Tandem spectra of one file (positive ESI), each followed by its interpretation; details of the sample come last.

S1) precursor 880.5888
603.5351 (999, C39H71O4+), 863.5616 (129, C45H84O13P+ loss of NH3), 880.5815 (256)
Annotation: Likely formula C45H83O13P ([M+NH4]+, ion C45H87NO13P+). tR 341 s.

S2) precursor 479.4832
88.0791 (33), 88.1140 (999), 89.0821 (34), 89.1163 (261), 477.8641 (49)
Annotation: Best ion formula, uncertain: C32H63O2+. Another ion of the same compound would help confirm this. Some main peaks are unassigned, so the spectrum may be mixed. tR 343 s.

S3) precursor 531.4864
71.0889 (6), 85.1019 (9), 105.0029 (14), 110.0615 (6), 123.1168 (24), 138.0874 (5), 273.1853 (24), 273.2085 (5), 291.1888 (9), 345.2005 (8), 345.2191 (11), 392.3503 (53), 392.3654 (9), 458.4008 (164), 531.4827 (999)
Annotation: Fragments with one fitting formula: 123.1168 C9H15+, 85.1019 C6H13+. tR 343 s.

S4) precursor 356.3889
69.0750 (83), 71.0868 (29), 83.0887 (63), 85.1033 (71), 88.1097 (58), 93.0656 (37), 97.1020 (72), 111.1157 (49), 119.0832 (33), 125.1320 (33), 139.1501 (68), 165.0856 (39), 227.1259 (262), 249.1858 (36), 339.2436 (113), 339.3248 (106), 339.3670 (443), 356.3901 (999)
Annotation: Fragments with one fitting formula: 125.1320 C9H17+, 97.1020 C7H13+. tR 345 s.

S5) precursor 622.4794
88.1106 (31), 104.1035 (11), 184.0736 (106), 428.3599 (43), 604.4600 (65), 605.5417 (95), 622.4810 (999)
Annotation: Probably PC O-25:0, C33H68NO7P, as [M+H]+. tR 346 s.

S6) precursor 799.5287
149.0223 (65), 150.0263 (15), 167.0342 (31, C8H7O4+), 184.0716 (57), 313.2677 (13), 391.2856 (173), 392.2888 (158), 478.3271 (84), 524.3149 (123, C28H47NO6P+), 597.4856 (19), 627.5331 (114), 671.4025 (30, C34H60N2O9P+), 671.8987 (11), 686.2468 (16), 741.5602 (43), 781.5914 (44), 782.5438 (12), 799.5301 (999, C42H76N2O10P+ (precursor))
Annotation: Tentatively the lipid PS 36:5 (C42H72NO10P, [M+NH4]+). This scan alone may not settle the call. tR 357 s.

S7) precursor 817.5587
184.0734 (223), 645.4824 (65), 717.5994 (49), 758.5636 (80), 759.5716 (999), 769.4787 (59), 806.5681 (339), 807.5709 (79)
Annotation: Best ion formula, uncertain: C45H80NNaO8P+. What was isolated is the M+1 isotope of that ion. tR 372 s.

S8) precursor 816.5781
184.0733 (150, C5H15NO4P+), 758.5690 (999, C42H81NO8P+ loss of C2H2O2), 782.5678 (36), 783.5759 (30)
Annotation: Tentatively the lipid PS 38:2 (C44H82NO10P, [M+H]+). This scan alone may not settle the call. tR 375 s.

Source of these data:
Species: Mus musculus
Genotype: db/db
Enos background: +/+
Health: diabetic
Material: plasma
Project: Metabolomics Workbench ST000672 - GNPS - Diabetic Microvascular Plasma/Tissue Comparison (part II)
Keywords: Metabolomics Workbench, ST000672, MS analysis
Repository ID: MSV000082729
